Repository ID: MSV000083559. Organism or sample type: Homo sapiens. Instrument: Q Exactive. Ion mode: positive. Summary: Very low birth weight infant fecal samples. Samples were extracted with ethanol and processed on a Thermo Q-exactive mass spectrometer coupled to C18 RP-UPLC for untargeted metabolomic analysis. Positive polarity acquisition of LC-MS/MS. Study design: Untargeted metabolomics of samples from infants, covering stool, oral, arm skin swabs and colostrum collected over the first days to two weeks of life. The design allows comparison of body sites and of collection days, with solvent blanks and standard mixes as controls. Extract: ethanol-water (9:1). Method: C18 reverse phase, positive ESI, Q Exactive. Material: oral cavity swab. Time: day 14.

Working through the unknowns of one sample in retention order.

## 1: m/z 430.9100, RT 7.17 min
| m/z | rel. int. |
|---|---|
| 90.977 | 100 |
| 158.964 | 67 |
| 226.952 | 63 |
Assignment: Likely inorganic or metal-containing ion. Confidence 0.80.

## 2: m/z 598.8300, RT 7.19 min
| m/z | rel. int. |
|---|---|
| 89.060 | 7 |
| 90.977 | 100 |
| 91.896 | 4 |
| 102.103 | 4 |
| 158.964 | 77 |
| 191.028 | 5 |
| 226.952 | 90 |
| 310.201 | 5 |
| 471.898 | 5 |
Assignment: Likely inorganic or metal-containing ion. Confidence 0.80.

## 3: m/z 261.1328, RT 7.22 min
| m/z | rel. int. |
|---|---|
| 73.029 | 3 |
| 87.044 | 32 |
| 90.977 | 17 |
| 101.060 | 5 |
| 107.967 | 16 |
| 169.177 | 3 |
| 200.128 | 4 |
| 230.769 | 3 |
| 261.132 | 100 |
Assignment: Small ions: 101.060 C5H9O2+, 87.044 C4H7O2+, 73.029 C3H5O2+. No confident formula. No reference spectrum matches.

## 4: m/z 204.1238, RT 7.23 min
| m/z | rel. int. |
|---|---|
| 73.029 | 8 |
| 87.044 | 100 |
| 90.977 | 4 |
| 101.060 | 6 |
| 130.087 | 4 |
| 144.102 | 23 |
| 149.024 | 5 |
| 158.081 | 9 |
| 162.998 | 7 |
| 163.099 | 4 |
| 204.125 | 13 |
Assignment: Tentative composition C9H18NO4+. Confidence 0.74.
Peaks: 73.029 = C3H5O2+; 87.044 = C4H7O2+; 101.060 = C5H9O2+; 130.087 = C6H12NO2+; 144.102 = C7H14NO2+; 158.081 = C7H12NO3+; 204.125 = C9H18NO4+ (precursor)

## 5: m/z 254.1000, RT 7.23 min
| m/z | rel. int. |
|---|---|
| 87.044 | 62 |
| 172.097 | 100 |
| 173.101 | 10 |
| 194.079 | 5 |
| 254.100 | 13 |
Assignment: [M+Na]+ of C10H17NO5; best candidate, uncertain: 2-[acetyl(2-acetyloxyethyl)amino]ethyl acetate, CC(=O)OCCN(CCOC(C)=O)C(C)=O. Likely class: Carboxylic acids and derivatives. Confidence 0.65.
Peaks: 87.044 = C4H7O2+; 172.097 = C8H14NO3+; 194.079 = C8H13NNaO3+; 254.100 = C10H17NNaO5+ (precursor)
Ranked candidates for C10H17NO5 [M+Na]+: 2-[acetyl(2-acetyloxyethyl)amino]ethyl acetate, CC(=O)OCCN(CCOC(C)=O)C(C)=O 65%; something else 35%

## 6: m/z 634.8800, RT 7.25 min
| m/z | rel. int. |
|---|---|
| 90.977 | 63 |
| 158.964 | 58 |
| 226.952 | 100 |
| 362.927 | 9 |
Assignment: Likely inorganic or metal-containing ion. Confidence 0.80.

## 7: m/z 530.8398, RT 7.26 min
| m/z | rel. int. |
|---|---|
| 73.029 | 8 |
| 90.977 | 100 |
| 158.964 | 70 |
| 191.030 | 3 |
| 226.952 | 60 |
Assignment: Reads as salt cluster ion (C5H9O12Cl2Na7K+). Confidence 0.85.

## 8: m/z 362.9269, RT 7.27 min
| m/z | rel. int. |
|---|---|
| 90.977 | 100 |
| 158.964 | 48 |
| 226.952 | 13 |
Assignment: Reads as salt cluster ion (C5H5O10Na6+). Confidence 0.94.

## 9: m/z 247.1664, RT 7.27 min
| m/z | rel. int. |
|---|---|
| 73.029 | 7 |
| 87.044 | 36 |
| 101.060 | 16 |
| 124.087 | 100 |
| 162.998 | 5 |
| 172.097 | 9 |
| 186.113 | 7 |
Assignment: Tentative composition C12H19N6+. This spectrum alone may not be enough to confirm it. Confidence 0.66.
Peaks: 124.087 = C6H10N3+

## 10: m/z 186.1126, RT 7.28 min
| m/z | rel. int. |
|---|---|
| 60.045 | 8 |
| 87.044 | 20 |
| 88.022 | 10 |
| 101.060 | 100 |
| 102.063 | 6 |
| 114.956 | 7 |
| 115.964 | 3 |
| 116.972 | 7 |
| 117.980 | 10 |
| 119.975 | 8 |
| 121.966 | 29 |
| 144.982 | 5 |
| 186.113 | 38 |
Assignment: Tentative composition C9H16NO3+. Confidence 0.63.
Peaks: 60.045 = C2H6NO+; 87.044 = C4H7O2+; 101.060 = C5H9O2+; 186.113 = C9H16NO3+ (precursor)

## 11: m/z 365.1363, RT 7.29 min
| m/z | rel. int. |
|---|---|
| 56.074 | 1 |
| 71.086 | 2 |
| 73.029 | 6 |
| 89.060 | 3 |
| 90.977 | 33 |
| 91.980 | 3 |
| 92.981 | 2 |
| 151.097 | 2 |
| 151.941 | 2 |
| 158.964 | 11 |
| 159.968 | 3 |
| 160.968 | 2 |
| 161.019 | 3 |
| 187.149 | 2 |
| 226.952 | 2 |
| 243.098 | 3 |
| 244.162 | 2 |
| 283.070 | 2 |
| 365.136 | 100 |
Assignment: Ion formula C20H22NaO5+; adduct and structure open. Another ion of the same compound would help confirm this.

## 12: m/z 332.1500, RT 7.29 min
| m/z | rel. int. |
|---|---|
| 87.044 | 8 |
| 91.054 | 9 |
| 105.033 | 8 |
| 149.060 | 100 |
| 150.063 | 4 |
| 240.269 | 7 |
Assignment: [M+NH4]+ of C18H18O5; probably Diethylene glycol dibenzoate, O=C(OCCOCCOC(=O)c1ccccc1)c1ccccc1 or a near isomer. Confidence 0.87.
Peaks: 87.044 = C4H7O2+; 91.054 = C7H7+; 105.033 = C7H5O+; 149.060 = C9H9O2+
Ranked candidates for C18H18O5 [M+NH4]+: Diethylene glycol dibenzoate, O=C(OCCOCCOC(=O)c1ccccc1)c1ccccc1 48%; something else 52%

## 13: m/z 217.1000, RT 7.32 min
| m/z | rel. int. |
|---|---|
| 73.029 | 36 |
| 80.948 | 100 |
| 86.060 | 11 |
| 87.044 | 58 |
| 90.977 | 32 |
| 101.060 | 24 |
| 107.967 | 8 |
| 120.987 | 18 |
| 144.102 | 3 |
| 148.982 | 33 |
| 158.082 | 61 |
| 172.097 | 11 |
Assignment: Small ions: 101.060 C5H9O2+, 87.044 C4H7O2+, 86.060 C4H8NO+, 73.029 C3H5O2+. No confident formula. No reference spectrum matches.

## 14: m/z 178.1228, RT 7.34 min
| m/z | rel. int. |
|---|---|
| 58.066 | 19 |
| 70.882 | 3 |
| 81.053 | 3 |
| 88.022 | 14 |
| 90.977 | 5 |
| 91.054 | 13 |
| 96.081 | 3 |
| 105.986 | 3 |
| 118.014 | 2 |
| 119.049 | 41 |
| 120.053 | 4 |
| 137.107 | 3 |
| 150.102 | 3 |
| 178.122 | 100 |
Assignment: Ion formula C11H16NO+; adduct and structure open. This scan alone may not settle the call. Confidence 0.98.
Peaks: 58.066 = C3H8N+; 91.054 = C7H7+; 96.081 = C6H10N+; 119.049 = C8H7O+; 178.122 = C11H16NO+ (precursor)
Ranked candidates for C11H16NO [M]+: trimethyl(phenacyl)azanium, C[N+](C)(C)CC(=O)c1ccccc1 36%; (2-formylphenyl)methyl-trimethylazanium, C[N+](C)(C)Cc1ccccc1C=O 13%; (3-formylphenyl)methyl-trimethylazanium, C[N+](C)(C)Cc1cccc(C=O)c1 9%; (4-formylphenyl)methyl-trimethylazanium, C[N+](C)(C)Cc1ccc(C=O)cc1 3%; something else 39%

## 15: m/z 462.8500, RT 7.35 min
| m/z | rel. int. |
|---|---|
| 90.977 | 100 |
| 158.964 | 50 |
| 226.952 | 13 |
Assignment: Reads as salt cluster ion (C4H8O10Cl2Na6K+). Confidence 0.87.

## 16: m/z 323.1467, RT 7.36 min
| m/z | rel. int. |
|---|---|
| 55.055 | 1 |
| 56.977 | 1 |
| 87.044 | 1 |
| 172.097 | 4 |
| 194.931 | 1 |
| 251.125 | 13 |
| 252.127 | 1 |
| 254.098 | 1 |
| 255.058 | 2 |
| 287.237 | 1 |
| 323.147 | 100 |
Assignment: Likely formula C15H24O6 ([M+Na]+, ion C15H24NaO6+). Another ion of the same compound would help confirm this. Confidence 0.85.
Peaks: 55.055 = C4H7+; 87.044 = C4H7O2+; 251.125 = C12H20NaO4+; 323.147 = C15H24NaO6+ (precursor)

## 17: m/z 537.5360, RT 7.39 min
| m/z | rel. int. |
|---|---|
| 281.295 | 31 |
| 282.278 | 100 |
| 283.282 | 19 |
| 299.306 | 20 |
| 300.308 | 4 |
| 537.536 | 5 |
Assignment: [M+H]+ of C34H68N2O2; a weak lead is N-[2-(hexadecanoylamino)ethyl]hexadecanamide, CCCCCCCCCCCCCCCC(=O)NCCNC(=O)CCCCCCCCCCCCCCC or something close to it. Likely class: Fatty Acyls. Confidence 0.68.
Peaks: 281.295 = C18H37N2+; 282.278 = C18H36NO+; 299.306 = C18H39N2O+; 537.536 = C34H69N2O2+ (precursor)
Ranked candidates for C34H68N2O2 [M+H]+: N-[2-(hexadecanoylamino)ethyl]hexadecanamide, CCCCCCCCCCCCCCCC(=O)NCCNC(=O)CCCCCCCCCCCCCCC 68%; something else 32%

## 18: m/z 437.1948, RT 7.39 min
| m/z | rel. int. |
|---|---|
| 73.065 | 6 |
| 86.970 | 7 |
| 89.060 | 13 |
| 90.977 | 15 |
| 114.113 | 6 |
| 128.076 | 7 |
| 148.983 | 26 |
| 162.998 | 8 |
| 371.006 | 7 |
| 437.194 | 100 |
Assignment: Tentative composition C24H30NaO6+. This scan alone may not settle the call.

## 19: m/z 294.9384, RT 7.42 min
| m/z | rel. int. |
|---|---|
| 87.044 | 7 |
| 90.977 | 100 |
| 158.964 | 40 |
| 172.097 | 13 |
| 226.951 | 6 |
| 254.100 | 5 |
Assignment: Likely inorganic or metal-containing ion. Confidence 0.80.
